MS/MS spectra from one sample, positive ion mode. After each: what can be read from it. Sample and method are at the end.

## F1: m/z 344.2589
productMz=145.101 rel=3.8 annotation=C11H13+; productMz=146.069 rel=2.8; productMz=147.080 rel=4.6 annotation=C10H11O+; productMz=149.095 rel=3.3 annotation=C10H13O+; productMz=151.074 rel=3.6 annotation=C9H11O2+; productMz=159.117 rel=4.0 annotation=C12H15+; productMz=161.097 rel=4.1; productMz=163.074 rel=5.3 annotation=C10H11O2+;
productMz=163.112 rel=4.1 annotation=C11H15O+; productMz=165.054 rel=4.0; productMz=165.091 rel=3.6 annotation=C10H13O2+; productMz=173.058 rel=2.9 annotation=C11H9O2+; productMz=173.095 rel=3.4 annotation=C12H13O+; productMz=173.132 rel=4.1 annotation=C13H17+; productMz=175.077 rel=4.6; productMz=177.092 rel=3.3;
productMz=183.116 rel=2.5 annotation=C14H15+; productMz=189.090 rel=4.1 annotation=C12H13O2+; productMz=191.068 rel=3.8; productMz=205.085 rel=4.1; productMz=207.102 rel=3.2; productMz=214.159 rel=35.3 annotation=C15H20N+; productMz=215.164 rel=5.4; productMz=219.137 rel=3.0 annotation=C14H19O2+;
productMz=221.116 rel=2.6; productMz=229.182 rel=43.1 annotation=C16H23N+•; productMz=230.186 rel=4.6; productMz=344.258 rel=100.0 annotation=precursor
-> Likely formula C22H33NO2 ([M+H]+, ion C22H34NO2+). RT = 369 s

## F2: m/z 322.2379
productMz=150.091 rel=2.0; productMz=178.122 rel=3.3; productMz=179.130 rel=11.1 annotation=C11H17NO+•; productMz=180.134 rel=1.2; productMz=192.138 rel=4.6 annotation=C12H18NO+; productMz=206.153 rel=1.7; productMz=262.216 rel=17.5 annotation=C17H28NO+; productMz=263.220 rel=3.0;
productMz=272.200 rel=1.4; productMz=290.211 rel=100.0 annotation=C18H28NO2+; productMz=291.215 rel=19.1; productMz=292.217 rel=1.2; productMz=322.237 rel=77.6 annotation=precursor
-> Tentatively methyl 12-(5-hydroxy-6-methyl-2-pyridinyl)dodecanoate, COC(=O)CCCCCCCCCCCc1ccc(O)c(C)n1 or a related isomer (C19H31NO3, [M+H]+). RT = 375 s.
Chance of each structure for C19H31NO3 [M+H]+: methyl 12-(5-hydroxy-6-methyl-2-pyridinyl)dodecanoate, COC(=O)CCCCCCCCCCCc1ccc(O)c(C)n1 (0.27); none of these (0.73)

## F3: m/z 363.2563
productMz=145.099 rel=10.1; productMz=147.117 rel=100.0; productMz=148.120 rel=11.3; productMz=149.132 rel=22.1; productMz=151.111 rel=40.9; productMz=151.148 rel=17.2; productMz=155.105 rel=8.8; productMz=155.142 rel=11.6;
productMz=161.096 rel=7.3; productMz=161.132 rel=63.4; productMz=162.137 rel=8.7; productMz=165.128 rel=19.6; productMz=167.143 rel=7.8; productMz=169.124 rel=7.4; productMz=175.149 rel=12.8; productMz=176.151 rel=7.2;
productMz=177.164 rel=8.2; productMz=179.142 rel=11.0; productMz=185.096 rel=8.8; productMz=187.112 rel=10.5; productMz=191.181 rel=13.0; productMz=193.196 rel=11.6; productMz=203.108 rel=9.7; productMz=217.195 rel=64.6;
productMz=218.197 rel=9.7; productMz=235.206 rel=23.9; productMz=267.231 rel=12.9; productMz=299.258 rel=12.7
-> By mass alone: 161.132 C12H17+, 155.142 C10H19O+, 151.148 C11H19+, 149.132 C11H17+, 147.117 C11H15+. Ranked ion formulas (unconfirmed): C19H39O4S+ (65% of fragment height). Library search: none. RT = 567 s

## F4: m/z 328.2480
productMz=145.098 rel=4.1; productMz=147.079 rel=3.6; productMz=147.116 rel=2.6; productMz=149.095 rel=3.9; productMz=151.076 rel=3.7; productMz=153.128 rel=4.0; productMz=157.101 rel=2.9; productMz=158.117 rel=100.0 annotation=C8H16NO2+;
productMz=159.082 rel=2.4; productMz=159.101 rel=3.2; productMz=159.120 rel=8.5; productMz=161.060 rel=2.7; productMz=161.097 rel=3.1; productMz=163.073 rel=2.5; productMz=163.112 rel=3.5; productMz=171.115 rel=4.0;
productMz=173.096 rel=3.2; productMz=175.076 rel=3.9; productMz=175.111 rel=3.1; productMz=176.128 rel=56.0 annotation=C8H18NO3+; productMz=177.091 rel=3.8; productMz=177.131 rel=10.8; productMz=179.068 rel=4.1; productMz=187.110 rel=2.3;
productMz=189.091 rel=3.5; productMz=189.127 rel=2.5; productMz=207.139 rel=2.3; productMz=310.237 rel=5.1 annotation=C18H32NO3+
-> Tentatively CC(C)CC1NC(=O)CCCCCCCC(C)OC(=O)CC1O or a related isomer (C18H33NO4, [M+H]+). RT = 391 s

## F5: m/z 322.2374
productMz=150.090 rel=3.4; productMz=178.123 rel=2.9; productMz=179.130 rel=13.1 annotation=C11H17NO+•; productMz=180.136 rel=1.7; productMz=192.138 rel=5.2 annotation=C12H18NO+; productMz=206.154 rel=2.3; productMz=262.216 rel=18.7 annotation=C17H28NO+; productMz=263.220 rel=2.9;
productMz=290.211 rel=100.0 annotation=C18H28NO2+; productMz=291.214 rel=16.3; productMz=292.218 rel=1.4; productMz=322.237 rel=79.8 annotation=precursor
-> Tentatively methyl 12-(5-hydroxy-6-methyl-2-pyridinyl)dodecanoate, COC(=O)CCCCCCCCCCCc1ccc(O)c(C)n1 or a related isomer (C19H31NO3, [M+H]+). RT = 376 s.
Chance of each structure for C19H31NO3 [M+H]+: methyl 12-(5-hydroxy-6-methyl-2-pyridinyl)dodecanoate, COC(=O)CCCCCCCCCCCc1ccc(O)c(C)n1 (0.27); none of these (0.73)

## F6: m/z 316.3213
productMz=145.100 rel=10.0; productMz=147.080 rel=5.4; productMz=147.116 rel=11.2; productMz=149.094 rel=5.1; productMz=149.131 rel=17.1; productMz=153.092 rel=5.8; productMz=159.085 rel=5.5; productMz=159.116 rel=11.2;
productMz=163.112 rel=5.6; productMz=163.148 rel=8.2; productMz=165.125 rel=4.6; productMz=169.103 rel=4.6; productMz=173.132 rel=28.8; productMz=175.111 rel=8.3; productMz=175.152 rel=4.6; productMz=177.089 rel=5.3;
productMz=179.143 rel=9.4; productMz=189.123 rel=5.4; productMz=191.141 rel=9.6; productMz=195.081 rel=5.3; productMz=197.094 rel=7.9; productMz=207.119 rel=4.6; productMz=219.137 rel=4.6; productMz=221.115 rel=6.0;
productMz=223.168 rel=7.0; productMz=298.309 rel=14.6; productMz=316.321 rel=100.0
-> Best ion formula, uncertain: C19H42NO2+. RT = 515 s

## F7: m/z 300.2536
productMz=145.063 rel=8.1; productMz=145.100 rel=7.3 annotation=C11H13+; productMz=147.079 rel=13.0 annotation=C10H11O+; productMz=147.115 rel=6.8; productMz=149.060 rel=4.8; productMz=149.093 rel=5.4; productMz=153.070 rel=5.2; productMz=153.092 rel=5.4;
productMz=157.099 rel=8.0; productMz=161.058 rel=3.7; productMz=161.096 rel=13.8 annotation=C11H13O+; productMz=161.133 rel=3.9; productMz=163.115 rel=6.8; productMz=165.091 rel=3.9; productMz=171.082 rel=6.7; productMz=171.118 rel=4.1;
productMz=172.133 rel=100.0 annotation=C9H18NO2+; productMz=173.137 rel=13.0; productMz=177.089 rel=5.1; productMz=179.105 rel=6.3; productMz=187.111 rel=6.7; productMz=189.090 rel=3.8; productMz=191.069 rel=4.3; productMz=193.121 rel=6.6;
productMz=203.140 rel=4.4; productMz=205.122 rel=3.9; productMz=207.102 rel=3.8; productMz=207.137 rel=5.7
-> Best ion formula, uncertain: C17H34NO3+. This scan alone may not settle the call. RT = 386 s

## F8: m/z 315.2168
productMz=145.102 rel=30.3; productMz=147.080 rel=6.4 annotation=C10H11O+; productMz=147.117 rel=11.6 annotation=C11H15+; productMz=149.095 rel=23.2 annotation=C10H13O+; productMz=149.131 rel=10.4 annotation=C11H17+; productMz=153.091 rel=14.5 annotation=C9H13O2+; productMz=159.117 rel=13.4 annotation=C12H15+; productMz=160.117 rel=5.3;
productMz=161.132 rel=13.1 annotation=C12H17+; productMz=162.127 rel=5.8; productMz=163.111 rel=6.4 annotation=C11H15O+; productMz=163.147 rel=17.6 annotation=C12H19+; productMz=167.106 rel=14.5 annotation=C10H15O2+; productMz=169.100 rel=6.5 annotation=C13H13+; productMz=171.116 rel=8.2 annotation=C13H15+; productMz=173.133 rel=7.8 annotation=C13H17+;
productMz=177.163 rel=31.7 annotation=C13H21+; productMz=178.166 rel=5.6; productMz=187.148 rel=16.5 annotation=C14H19+; productMz=189.165 rel=5.1; productMz=195.174 rel=100.0 annotation=C13H23O+; productMz=196.178 rel=8.8; productMz=197.132 rel=9.3 annotation=C15H17+; productMz=205.157 rel=12.1;
productMz=207.171 rel=5.2; productMz=223.168 rel=15.7 annotation=C14H23O2+; productMz=251.163 rel=9.2 annotation=C15H23O3+; productMz=269.175 rel=5.6
-> Best ion formula, uncertain: C17H31O5+. RT = 561 s

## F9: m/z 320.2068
productMz=145.064 rel=8.0 annotation=C10H9O+; productMz=145.099 rel=5.5; productMz=146.060 rel=5.6; productMz=147.080 rel=11.5 annotation=C10H11O+; productMz=147.116 rel=8.3 annotation=C11H15+; productMz=149.095 rel=16.0 annotation=C10H13O+; productMz=151.111 rel=34.8 annotation=C10H15O+; productMz=153.091 rel=33.6 annotation=C9H13O2+;
productMz=155.084 rel=8.1 annotation=C12H11+; productMz=157.099 rel=7.8; productMz=157.121 rel=12.0 annotation=C9H17O2+; productMz=159.115 rel=6.4; productMz=161.096 rel=78.9 annotation=C11H13O+; productMz=162.100 rel=9.7; productMz=165.090 rel=7.6 annotation=C10H13O2+; productMz=171.080 rel=27.1 annotation=C12H11O+;
productMz=171.101 rel=5.3 annotation=C9H15O3+; productMz=173.097 rel=9.2; productMz=179.106 rel=100.0; productMz=189.091 rel=25.0 annotation=C12H13O2+; productMz=189.128 rel=7.4 annotation=C13H17O+; productMz=190.095 rel=6.8; productMz=193.121 rel=9.0 annotation=C12H17O2+; productMz=199.111 rel=7.7;
productMz=203.127 rel=34.6 annotation=C10H19O4+; productMz=207.101 rel=45.9 annotation=C12H15O3+; productMz=208.106 rel=5.3; productMz=211.132 rel=11.8 annotation=C12H19O3+
-> Best ion formula, uncertain: C15H30NO6+. Another ion of the same compound would help confirm this. RT = 463 s

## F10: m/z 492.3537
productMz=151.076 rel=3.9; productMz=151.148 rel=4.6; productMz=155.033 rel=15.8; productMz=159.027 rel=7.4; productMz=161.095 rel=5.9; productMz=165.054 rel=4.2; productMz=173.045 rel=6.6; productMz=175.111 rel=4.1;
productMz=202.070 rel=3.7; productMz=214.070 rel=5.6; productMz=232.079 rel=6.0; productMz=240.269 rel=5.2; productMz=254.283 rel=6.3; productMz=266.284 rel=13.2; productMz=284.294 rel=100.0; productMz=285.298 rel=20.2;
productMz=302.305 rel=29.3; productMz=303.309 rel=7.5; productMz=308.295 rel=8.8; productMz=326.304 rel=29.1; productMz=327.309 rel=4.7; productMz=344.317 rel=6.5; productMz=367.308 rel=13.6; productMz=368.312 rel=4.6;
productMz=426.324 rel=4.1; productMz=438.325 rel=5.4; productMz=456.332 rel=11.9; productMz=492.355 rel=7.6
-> Mass differences fit 2 H2O to 456.332. Formula: undetermined. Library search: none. RT = 525 s

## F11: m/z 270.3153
productMz=156.174 rel=9.8 annotation=C10H22N+; productMz=158.190 rel=100.0 annotation=C10H24N+; productMz=159.194 rel=8.3; productMz=270.315 rel=75.0 annotation=precursor
-> Likely Dimethyldioctylammonium, CCCCCCCC[N+](C)(C)CCCCCCCC (C18H40N, [M]+). RT = 518 s.
Chance of each structure for C18H40N [M]+: Dimethyldioctylammonium, CCCCCCCC[N+](C)(C)CCCCCCCC (0.83); none of these (0.17)

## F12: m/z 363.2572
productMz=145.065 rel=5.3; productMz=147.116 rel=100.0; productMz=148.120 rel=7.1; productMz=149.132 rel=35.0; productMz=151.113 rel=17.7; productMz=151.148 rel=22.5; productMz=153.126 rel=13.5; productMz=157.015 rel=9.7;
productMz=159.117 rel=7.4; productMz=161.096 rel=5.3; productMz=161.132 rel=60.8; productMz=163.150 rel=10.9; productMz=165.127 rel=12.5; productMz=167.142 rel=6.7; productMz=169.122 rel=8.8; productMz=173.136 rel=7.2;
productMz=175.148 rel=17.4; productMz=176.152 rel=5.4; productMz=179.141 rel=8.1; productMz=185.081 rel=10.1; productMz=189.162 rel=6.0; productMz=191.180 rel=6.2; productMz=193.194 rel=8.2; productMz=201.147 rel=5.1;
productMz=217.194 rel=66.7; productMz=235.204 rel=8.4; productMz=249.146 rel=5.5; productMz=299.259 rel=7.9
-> By mass alone: 161.132 C12H17+, 159.117 C12H15+, 151.148 C11H19+, 149.132 C11H17+, 147.116 C11H15+. Ranked ion formulas (unconfirmed): C19H39O4S+ (78% of fragment height). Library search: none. RT = 560 s

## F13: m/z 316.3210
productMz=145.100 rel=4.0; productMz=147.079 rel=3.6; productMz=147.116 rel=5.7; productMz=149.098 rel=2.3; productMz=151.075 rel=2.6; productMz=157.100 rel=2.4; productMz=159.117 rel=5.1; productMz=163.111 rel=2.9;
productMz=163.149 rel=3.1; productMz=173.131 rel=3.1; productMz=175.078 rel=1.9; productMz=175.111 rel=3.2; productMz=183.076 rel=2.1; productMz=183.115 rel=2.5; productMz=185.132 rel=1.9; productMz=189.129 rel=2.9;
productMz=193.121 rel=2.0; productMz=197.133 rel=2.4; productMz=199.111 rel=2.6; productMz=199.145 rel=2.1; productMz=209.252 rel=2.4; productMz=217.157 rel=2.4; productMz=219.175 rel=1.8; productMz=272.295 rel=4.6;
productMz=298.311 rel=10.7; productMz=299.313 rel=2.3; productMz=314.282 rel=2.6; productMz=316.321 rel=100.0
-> Ion formula C19H42NO2+; adduct and structure open. RT = 522 s

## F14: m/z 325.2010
productMz=145.101 rel=4.4 annotation=C11H13+; productMz=147.081 rel=1.6; productMz=147.114 rel=1.2; productMz=149.095 rel=5.6 annotation=C10H13O+; productMz=151.111 rel=1.3; productMz=153.054 rel=23.0 annotation=C8H9O3+; productMz=154.057 rel=2.3; productMz=159.116 rel=1.9;
productMz=161.096 rel=1.5; productMz=163.038 rel=3.5; productMz=163.112 rel=5.3 annotation=C11H15O+; productMz=164.114 rel=1.1; productMz=165.090 rel=1.0; productMz=173.131 rel=1.2; productMz=175.077 rel=1.1; productMz=177.091 rel=2.3;
productMz=181.049 rel=5.0 annotation=C9H9O4+; productMz=181.122 rel=8.6 annotation=C11H17O2+; productMz=182.053 rel=1.1; productMz=191.106 rel=14.8 annotation=C12H15O2+; productMz=192.109 rel=1.8; productMz=193.086 rel=1.7; productMz=195.100 rel=1.0; productMz=203.070 rel=1.1;
productMz=209.117 rel=100.0 annotation=C12H17O3+; productMz=210.121 rel=12.4; productMz=219.101 rel=2.4; productMz=237.111 rel=5.4 annotation=C13H17O4+
-> Likely formula C18H28O5 ([M+H]+, ion C18H29O5+). RT = 547 s

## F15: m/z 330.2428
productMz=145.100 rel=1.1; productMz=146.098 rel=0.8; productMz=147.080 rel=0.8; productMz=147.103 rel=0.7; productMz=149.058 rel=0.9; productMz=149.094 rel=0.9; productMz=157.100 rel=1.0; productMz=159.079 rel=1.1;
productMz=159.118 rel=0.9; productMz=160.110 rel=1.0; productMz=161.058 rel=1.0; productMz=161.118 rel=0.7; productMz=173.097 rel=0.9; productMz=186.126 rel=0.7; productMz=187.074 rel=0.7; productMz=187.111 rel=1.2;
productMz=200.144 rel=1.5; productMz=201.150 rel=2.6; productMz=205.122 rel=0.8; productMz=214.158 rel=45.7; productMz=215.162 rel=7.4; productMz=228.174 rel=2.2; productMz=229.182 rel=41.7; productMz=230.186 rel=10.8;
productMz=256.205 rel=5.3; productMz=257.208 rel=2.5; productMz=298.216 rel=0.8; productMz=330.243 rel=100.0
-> Ranked ion formulas (unconfirmed): C21H32NO2+ (60% of fragment height). The first would be C21H31NO2 as [M+H]+. Assuming C21H32NO2+: main product ions: 256.205 C18H26N+, 228.174 C16H22N+, 214.158 C15H20N+. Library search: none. RT = 336 s

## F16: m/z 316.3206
productMz=145.102 rel=4.8; productMz=146.104 rel=2.0; productMz=147.083 rel=1.8; productMz=147.116 rel=4.0; productMz=149.057 rel=1.7; productMz=149.095 rel=1.7; productMz=149.131 rel=2.4; productMz=157.101 rel=1.7;
productMz=163.072 rel=2.2; productMz=163.147 rel=2.7 annotation=C12H19+; productMz=165.093 rel=1.6; productMz=165.131 rel=1.8; productMz=169.101 rel=2.1; productMz=171.115 rel=1.9; productMz=173.133 rel=2.0; productMz=177.128 rel=1.7;
productMz=189.165 rel=2.2; productMz=191.139 rel=2.3; productMz=197.096 rel=1.7; productMz=215.146 rel=1.8; productMz=231.175 rel=2.4; productMz=237.126 rel=2.5; productMz=254.283 rel=3.4 annotation=C17H36N+; productMz=272.295 rel=3.7 annotation=C17H38NO+;
productMz=298.309 rel=35.3 annotation=C19H40NO+; productMz=299.313 rel=6.8; productMz=314.285 rel=10.7; productMz=316.321 rel=100.0 annotation=precursor
-> Likely formula C19H41NO2 ([M+H]+, ion C19H42NO2+). RT = 530 s

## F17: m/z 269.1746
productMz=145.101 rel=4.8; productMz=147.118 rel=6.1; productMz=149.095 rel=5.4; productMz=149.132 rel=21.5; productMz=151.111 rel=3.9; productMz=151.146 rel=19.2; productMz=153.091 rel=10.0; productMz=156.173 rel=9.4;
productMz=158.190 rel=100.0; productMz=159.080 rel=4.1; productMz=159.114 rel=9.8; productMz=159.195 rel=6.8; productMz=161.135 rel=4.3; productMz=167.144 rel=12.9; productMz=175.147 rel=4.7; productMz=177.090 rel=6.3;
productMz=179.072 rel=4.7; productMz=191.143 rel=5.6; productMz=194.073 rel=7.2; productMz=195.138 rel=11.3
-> By mass alone: 149.132 C11H17+. Formula: undetermined. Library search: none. RT = 522 s

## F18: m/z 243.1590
productMz=145.100 rel=10.0 annotation=C11H13+; productMz=146.070 rel=10.8; productMz=147.080 rel=13.9 annotation=C10H11O+; productMz=147.116 rel=76.3 annotation=C11H15+; productMz=149.097 rel=6.0 annotation=C10H13O+; productMz=151.074 rel=8.1; productMz=151.112 rel=79.1 annotation=C10H15O+; productMz=152.114 rel=7.1;
productMz=153.087 rel=5.4; productMz=165.127 rel=100.0 annotation=C11H17O+; productMz=166.130 rel=6.3; productMz=193.119 rel=13.9
-> Likely formula C13H22O4 ([M+H]+, ion C13H23O4+). RT = 448 s

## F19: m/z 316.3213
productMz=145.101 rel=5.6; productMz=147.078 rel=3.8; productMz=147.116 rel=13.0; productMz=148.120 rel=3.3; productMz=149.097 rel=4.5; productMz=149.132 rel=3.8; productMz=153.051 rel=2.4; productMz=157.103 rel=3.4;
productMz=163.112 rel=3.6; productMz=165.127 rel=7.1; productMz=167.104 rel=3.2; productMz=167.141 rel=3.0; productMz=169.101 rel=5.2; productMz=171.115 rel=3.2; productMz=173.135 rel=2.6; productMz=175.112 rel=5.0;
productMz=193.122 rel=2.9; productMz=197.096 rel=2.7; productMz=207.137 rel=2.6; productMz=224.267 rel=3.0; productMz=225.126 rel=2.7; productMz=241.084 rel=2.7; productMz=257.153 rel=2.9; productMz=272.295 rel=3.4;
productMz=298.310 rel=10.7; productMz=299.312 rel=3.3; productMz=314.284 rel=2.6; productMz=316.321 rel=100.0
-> Best ion formula, uncertain: C19H42NO2+. RT = 523 s

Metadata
Organism or sample type: Synechococcus sp.
MS platform: maXis
Sample metadata: method: positive mode, MS2, maXis; extract: PPL solid phase extract in 50% methanol; material: seawater DOM plus 45 ug algae extract (high algae proportion)
Dataset: DOM LCMS Interlab Ring Trial - Lab 10
Accession: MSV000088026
